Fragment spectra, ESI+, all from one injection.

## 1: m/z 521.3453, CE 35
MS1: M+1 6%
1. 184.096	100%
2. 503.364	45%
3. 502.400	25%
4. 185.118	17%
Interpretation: Ion formula probably C26H51NO7P+. Class: Glycerophospholipids. The selected precursor is its M+1 isotope peak. Estimated probability 0.76. Retention 38.9 min.

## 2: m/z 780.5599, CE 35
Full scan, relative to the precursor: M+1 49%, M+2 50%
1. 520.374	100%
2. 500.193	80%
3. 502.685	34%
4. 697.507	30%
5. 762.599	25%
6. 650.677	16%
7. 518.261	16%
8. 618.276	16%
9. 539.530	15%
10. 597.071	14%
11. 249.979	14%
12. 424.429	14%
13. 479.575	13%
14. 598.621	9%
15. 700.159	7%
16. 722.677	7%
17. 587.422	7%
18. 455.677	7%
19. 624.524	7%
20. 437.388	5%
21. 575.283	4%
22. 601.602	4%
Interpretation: Ion formula probably C42H80NNaO8P+. Another ion of the same compound would help confirm this. Some main peaks are unassigned, so the spectrum may be mixed. Retention 39.0 min.

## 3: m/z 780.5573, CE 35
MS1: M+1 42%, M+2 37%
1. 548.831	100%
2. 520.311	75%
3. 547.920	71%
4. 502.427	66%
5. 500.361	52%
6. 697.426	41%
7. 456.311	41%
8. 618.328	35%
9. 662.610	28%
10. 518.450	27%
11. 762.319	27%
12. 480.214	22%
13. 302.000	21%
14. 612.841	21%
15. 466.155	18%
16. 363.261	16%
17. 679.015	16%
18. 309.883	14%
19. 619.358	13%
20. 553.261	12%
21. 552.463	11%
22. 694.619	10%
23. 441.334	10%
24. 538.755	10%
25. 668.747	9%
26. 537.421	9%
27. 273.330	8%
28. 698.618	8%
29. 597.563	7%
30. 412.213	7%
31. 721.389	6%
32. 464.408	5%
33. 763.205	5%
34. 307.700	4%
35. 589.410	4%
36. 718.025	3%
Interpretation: Ion formula probably C42H80NNaO8P+. Another ion of the same compound would help confirm this. Some main peaks are unassigned, so the spectrum may be mixed. Retention 39.0 min.

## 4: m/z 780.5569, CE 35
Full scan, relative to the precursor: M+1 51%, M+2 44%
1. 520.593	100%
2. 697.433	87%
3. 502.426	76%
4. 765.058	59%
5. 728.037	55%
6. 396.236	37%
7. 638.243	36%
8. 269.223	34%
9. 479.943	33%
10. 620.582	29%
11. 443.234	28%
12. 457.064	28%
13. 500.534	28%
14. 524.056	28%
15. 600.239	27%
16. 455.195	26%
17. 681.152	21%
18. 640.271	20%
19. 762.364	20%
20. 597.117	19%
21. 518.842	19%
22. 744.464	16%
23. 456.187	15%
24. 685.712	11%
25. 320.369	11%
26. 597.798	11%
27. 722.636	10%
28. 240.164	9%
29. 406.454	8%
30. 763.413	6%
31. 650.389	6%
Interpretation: Ion formula probably C42H80NNaO8P+. Another ion of the same compound would help confirm this. Some main peaks are unassigned, so the spectrum may be mixed. Retention 39.0 min.

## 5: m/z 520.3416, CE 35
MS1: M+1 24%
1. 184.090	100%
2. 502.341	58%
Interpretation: C26H51NO7P+; most likely C26H50NO7P as [M+H]+. No structure assigned. Class: Glycerophospholipids. This scan alone may not settle the call. Estimated probability 0.73. Retention 39.0 min.

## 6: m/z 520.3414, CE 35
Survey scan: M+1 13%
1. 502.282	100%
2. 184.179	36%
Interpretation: Ion formula probably C26H51NO7P+. This scan alone may not settle the call. Some main peaks are unassigned, so the spectrum may be mixed. Retention 39.5 min.

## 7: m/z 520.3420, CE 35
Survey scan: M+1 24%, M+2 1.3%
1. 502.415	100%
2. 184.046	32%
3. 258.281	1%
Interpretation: Ion formula probably C26H51NO7P+. This scan alone may not settle the call. Some main peaks are unassigned, so the spectrum may be mixed. Retention 39.6 min.

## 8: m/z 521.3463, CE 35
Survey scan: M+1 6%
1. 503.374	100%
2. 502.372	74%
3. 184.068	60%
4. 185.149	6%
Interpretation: Ion formula probably C26H51NO7P+. The selected precursor is its M+1 isotope peak. Retention 39.6 min.

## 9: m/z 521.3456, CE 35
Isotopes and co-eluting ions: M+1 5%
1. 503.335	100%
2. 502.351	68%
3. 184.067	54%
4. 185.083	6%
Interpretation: Ion formula probably C26H51NO7P+. The selected precursor is its M+1 isotope peak. Retention 39.6 min.

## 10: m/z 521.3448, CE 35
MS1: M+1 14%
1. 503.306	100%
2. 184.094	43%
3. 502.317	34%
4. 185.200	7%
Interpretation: Ion formula probably C26H51NO7P+. The selected precursor is its M+1 isotope peak. Retention 39.6 min.

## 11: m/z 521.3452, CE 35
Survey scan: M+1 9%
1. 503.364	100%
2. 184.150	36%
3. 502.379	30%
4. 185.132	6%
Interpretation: Ion formula probably C26H51NO7P+. The selected precursor is its M+1 isotope peak. Retention 39.7 min.

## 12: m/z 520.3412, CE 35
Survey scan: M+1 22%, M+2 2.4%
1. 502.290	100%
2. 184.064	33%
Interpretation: Ion formula probably C26H51NO7P+. This scan alone may not settle the call. Some main peaks are unassigned, so the spectrum may be mixed. Retention 39.7 min.

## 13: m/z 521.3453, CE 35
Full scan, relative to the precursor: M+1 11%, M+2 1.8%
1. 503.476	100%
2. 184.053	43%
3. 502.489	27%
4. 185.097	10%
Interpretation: Ion formula probably C26H51NO7P+. The selected precursor is its M+1 isotope peak. Retention 39.7 min.

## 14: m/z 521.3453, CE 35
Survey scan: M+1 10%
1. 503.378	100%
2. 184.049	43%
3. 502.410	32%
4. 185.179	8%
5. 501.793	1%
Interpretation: Ion formula probably C26H51NO7P+. The selected precursor is its M+1 isotope peak. Retention 39.7 min.

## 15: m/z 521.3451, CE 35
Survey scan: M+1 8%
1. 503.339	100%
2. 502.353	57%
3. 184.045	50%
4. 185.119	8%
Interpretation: Ion formula probably C26H51NO7P+. The selected precursor is its M+1 isotope peak. Retention 39.8 min.

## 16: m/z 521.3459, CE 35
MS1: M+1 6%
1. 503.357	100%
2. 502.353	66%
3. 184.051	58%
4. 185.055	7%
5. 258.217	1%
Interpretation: Ion formula probably C26H51NO7P+. The selected precursor is its M+1 isotope peak. Retention 39.8 min.

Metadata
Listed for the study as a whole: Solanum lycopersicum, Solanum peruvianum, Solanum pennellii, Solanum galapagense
MS platform: LTQ-FT (Thermo Fisher Scientific)
Run details: cultivar: LA0716; tissue: fruit; organism: Solanum pennellii
Data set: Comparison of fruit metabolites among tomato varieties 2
